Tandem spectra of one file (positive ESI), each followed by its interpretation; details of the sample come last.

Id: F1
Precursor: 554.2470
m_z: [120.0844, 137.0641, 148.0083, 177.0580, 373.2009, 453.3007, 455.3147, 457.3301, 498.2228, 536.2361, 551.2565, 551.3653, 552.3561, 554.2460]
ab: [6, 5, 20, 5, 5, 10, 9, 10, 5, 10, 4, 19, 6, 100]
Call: Neutral losses: H2O to 536.2361. Retention 4.7 min.

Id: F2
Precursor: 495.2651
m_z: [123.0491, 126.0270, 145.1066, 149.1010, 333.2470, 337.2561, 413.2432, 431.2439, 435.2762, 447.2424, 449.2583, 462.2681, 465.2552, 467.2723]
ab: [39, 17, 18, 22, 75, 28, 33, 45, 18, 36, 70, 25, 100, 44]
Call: Neutral losses: CO to 467.2723, CH2O to 465.2552, CH2O2 to 449.2583. Retention 5.6 min.

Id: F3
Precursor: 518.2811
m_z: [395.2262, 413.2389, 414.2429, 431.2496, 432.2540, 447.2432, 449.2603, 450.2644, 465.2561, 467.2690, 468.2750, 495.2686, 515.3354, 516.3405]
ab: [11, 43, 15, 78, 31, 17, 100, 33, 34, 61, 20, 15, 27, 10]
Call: Candidate ion formulas, none certain: C25H44NO8S+ (87% of fragment height). Retention 5.7 min.

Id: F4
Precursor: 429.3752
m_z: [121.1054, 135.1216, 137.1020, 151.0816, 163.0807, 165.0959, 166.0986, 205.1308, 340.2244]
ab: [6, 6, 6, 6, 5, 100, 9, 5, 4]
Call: Ion formula probably C29H49O2+. Much of the strong signal is not assigned to this ion. Retention 7.5 min.

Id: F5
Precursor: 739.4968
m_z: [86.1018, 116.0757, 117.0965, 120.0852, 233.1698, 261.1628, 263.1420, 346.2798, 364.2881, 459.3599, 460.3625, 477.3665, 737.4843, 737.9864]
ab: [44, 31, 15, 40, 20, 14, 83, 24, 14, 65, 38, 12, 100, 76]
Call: Ion formula probably C42H67N4O7+. A better scan would help confirm this. Retention 7.9 min.

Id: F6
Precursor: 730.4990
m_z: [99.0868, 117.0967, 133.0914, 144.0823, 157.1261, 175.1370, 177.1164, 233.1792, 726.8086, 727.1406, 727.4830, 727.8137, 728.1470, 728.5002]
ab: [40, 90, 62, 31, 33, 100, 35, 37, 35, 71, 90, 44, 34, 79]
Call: Fragments with one fitting formula: 144.0823 C10H10N+. Retention 9.4 min.

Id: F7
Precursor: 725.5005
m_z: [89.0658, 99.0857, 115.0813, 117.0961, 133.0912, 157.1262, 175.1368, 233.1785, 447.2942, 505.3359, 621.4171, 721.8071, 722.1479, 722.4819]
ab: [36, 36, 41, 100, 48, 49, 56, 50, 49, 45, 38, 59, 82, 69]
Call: No confident match or formula. Retention 9.9 min.

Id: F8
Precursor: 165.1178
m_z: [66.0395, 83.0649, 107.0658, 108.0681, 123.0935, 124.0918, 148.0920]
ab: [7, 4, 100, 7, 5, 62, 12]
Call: Neutral losses: NH3 to 148.0920. Retention 12.2 min.

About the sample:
MS platform: impact
Preparation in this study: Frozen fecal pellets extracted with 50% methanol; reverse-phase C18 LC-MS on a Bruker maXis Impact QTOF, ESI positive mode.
Method: LC-MS C18 positive ESI, maXis Impact
Run type: pooled QC
